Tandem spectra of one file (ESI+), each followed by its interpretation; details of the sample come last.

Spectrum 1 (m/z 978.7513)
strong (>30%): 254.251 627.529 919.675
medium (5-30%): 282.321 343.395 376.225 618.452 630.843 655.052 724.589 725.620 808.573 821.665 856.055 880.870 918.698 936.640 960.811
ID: Best ion formula, uncertain: C57H105NO9P+. Eluted at 1373 s.

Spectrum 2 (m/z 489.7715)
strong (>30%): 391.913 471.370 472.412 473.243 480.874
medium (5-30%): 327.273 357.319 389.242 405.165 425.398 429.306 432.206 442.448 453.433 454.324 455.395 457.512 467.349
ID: Reads as inorganic or metal-containing ion. A better scan would help confirm this. Eluted at 228 s.

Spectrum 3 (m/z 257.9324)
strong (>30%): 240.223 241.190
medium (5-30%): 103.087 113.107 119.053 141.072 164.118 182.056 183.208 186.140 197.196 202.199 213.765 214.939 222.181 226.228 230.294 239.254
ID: No confident match or formula. Eluted at 800 s.

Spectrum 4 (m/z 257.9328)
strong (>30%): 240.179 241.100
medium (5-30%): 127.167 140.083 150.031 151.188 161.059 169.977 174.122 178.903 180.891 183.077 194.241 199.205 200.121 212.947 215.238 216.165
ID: Reads as inorganic or metal-containing ion. A better scan would help confirm this. Eluted at 572 s.

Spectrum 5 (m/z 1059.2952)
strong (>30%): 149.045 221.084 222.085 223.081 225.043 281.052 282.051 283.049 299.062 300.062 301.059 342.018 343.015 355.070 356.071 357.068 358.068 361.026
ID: Unassigned. Eluted at 1502 s.

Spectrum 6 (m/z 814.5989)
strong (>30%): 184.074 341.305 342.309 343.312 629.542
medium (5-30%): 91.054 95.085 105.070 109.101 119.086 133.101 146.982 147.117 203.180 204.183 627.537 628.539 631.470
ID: Low-mass fragments fit 147.117 C11H15+, 133.101 C10H13+, 119.086 C9H11+, 109.101 C8H13+, 105.070 C8H9+, 95.085 C7H11+, 91.054 C7H7+. Eluted at 1030 s.

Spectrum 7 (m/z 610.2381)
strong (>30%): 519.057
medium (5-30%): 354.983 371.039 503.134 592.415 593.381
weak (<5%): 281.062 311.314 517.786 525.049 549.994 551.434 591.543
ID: Reads as siloxane background ion. A better scan would help confirm this. Eluted at 867 s.

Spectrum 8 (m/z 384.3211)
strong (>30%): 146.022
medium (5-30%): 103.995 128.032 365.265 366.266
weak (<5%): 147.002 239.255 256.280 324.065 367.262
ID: Ion formula C21H42N3O3+; adduct and structure open. A better scan would help confirm this. Much of the strong signal is not assigned to this ion. Eluted at 601 s.

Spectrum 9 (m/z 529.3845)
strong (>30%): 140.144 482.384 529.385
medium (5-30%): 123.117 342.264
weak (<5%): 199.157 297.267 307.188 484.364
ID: Best ion formula, uncertain: C28H53N2O7+. Eluted at 236 s.
Fragment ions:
m/z 529.385 C28H53N2O7+ (precursor)
m/z 484.364 C27H50NO6+ (CH3NO lost)
m/z 342.264 C19H36NO4+
m/z 140.144 C9H18N+
m/z 123.117 C9H15+

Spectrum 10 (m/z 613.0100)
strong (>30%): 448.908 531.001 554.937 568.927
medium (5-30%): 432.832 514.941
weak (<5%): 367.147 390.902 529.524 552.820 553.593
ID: Reads as inorganic or metal-containing ion. Eluted at 166 s.

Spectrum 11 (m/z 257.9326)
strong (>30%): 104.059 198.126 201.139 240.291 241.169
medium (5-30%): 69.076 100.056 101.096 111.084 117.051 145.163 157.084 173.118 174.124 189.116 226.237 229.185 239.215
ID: No annotation. Eluted at 381 s.

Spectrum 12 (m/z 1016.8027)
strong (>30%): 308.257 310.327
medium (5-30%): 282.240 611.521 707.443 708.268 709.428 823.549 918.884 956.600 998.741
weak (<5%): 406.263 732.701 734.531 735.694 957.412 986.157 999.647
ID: Best ion formula, uncertain: C61H111NO8P+. A better scan would help confirm this. Eluted at 1439 s.

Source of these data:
Species: Homo sapiens
Instrument: LTQ Velos ETD
Study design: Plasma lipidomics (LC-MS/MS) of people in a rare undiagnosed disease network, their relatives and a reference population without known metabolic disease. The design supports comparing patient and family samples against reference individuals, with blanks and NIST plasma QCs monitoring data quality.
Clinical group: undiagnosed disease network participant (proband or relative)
Material: blood plasma
Method: LC-MS/MS lipidomics positive mode
Data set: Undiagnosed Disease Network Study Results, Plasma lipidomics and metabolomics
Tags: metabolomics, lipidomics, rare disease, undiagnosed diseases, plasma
